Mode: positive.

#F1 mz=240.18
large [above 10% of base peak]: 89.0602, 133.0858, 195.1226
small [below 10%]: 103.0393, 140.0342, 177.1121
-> Unknown. Retention time: 51 s.

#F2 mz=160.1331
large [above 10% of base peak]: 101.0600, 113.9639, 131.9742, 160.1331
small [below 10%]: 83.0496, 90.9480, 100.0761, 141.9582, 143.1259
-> Small ions: 101.0600 C5H9O2+, 100.0761 C5H10NO+. Retention time: 52 s.

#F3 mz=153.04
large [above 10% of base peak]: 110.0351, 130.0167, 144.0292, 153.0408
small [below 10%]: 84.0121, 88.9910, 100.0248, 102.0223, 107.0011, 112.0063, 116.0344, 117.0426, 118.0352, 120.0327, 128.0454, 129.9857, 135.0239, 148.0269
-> Small ions: 116.0344 C4H6NO3+. Retention time: 53 s.

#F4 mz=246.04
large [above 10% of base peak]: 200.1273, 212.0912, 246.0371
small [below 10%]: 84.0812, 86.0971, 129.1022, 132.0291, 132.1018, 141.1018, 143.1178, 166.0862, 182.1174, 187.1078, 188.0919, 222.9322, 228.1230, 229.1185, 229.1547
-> No confident match or formula. Retention time: 54 s.

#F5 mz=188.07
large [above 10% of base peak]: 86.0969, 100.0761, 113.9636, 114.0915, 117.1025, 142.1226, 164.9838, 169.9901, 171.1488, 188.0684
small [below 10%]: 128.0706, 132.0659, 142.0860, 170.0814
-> Small ions: 100.0761 C5H10NO+. Retention time: 56 s.

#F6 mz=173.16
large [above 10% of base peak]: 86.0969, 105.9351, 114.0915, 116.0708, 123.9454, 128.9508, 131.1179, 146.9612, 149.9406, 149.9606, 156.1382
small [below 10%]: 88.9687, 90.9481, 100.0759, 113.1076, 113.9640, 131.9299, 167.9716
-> Not annotated. Retention time: 56 s.

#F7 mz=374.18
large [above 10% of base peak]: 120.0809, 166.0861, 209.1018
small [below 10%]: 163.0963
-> Small ions: 120.0809 C8H10N+. Retention time: 56 s.

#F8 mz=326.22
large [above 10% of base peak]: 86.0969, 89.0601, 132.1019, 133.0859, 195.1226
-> Small ions: 89.0601 C4H9O2+, 86.0969 C5H12N+. Retention time: 58 s.

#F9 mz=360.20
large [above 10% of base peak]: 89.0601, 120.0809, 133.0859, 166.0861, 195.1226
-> Small ions: 120.0809 C8H10N+, 89.0601 C4H9O2+. Retention time: 60 s.

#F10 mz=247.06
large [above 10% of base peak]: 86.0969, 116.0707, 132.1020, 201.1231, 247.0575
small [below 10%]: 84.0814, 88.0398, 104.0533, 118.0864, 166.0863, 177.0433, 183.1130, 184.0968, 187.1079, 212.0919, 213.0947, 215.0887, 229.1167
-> Small ions: 118.0864 C5H12NO2+, 116.0707 C5H10NO2+, 88.0398 C3H6NO2+, 86.0969 C5H12N+, 84.0814 C5H10N+. Retention time: 63 s.

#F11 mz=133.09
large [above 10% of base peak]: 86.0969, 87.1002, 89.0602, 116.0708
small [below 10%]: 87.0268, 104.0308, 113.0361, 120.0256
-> Not annotated. Retention time: 64 s.

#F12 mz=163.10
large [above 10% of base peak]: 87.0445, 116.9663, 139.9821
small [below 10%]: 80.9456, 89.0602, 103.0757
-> Unassigned. Retention time: 64 s.

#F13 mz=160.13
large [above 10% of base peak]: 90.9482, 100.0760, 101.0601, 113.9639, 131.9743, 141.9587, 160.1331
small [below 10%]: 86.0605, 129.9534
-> No annotation. Retention time: 65 s.

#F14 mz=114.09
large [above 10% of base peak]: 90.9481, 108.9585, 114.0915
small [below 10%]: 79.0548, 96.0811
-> Small ions: 96.0811 C6H10N+. Retention time: 65 s.

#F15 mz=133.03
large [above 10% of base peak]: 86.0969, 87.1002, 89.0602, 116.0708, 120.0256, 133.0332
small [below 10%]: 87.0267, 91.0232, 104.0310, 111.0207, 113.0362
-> Not annotated. Retention time: 67 s.

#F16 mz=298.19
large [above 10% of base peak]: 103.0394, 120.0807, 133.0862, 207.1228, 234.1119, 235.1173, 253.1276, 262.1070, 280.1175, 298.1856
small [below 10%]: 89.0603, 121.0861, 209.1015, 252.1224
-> Small ions: 120.0807 C8H10N+, 89.0603 C4H9O2+. Retention time: 67 s.

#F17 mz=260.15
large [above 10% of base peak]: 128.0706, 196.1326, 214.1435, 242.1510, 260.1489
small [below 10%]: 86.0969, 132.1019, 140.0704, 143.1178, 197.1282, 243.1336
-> Small ions: 86.0969 C5H12N+. Retention time: 68 s.

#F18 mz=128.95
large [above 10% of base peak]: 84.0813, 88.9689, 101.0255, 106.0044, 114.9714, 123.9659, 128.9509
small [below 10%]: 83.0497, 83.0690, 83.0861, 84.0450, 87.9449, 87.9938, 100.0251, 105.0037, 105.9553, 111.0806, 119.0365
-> Reads as inorganic or metal-containing ion. A better scan would help confirm this. Estimated probability 0.78. Retention time: 68 s.

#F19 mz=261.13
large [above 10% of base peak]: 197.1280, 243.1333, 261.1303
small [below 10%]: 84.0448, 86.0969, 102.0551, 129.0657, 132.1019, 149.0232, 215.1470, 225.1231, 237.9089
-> No annotation. Retention time: 73 s.

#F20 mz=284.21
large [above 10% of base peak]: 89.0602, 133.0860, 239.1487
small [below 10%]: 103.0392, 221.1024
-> Unassigned. Retention time: 73 s.

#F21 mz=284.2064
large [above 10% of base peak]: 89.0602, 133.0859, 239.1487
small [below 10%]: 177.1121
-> No annotation. Retention time: 78 s.

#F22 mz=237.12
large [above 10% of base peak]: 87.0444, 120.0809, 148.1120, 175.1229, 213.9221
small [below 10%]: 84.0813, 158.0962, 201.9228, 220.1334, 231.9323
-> Small ions: 87.0444 C4H7O2+. Retention time: 79 s.

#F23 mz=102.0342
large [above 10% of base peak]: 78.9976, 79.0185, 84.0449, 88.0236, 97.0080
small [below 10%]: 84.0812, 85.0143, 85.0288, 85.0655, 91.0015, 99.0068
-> Unassigned. Retention time: 80 s.

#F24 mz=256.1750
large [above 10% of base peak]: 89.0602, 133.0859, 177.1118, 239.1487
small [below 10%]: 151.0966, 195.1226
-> Unassigned. Retention time: 83 s.

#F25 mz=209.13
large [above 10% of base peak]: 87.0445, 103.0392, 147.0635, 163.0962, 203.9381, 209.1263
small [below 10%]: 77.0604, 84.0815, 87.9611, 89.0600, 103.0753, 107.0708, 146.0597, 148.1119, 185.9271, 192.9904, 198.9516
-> Small ions: 148.1119 C10H14N+, 89.0600 C4H9O2+, 87.0445 C4H7O2+, 84.0815 C5H10N+, 77.0604 C3H9O2+. Retention time: 86 s.

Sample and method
Source: Homo sapiens
MS platform: Q Exactive
Material: feces
Method: Q Exactive
Dataset: AMG SeedGrant
Repository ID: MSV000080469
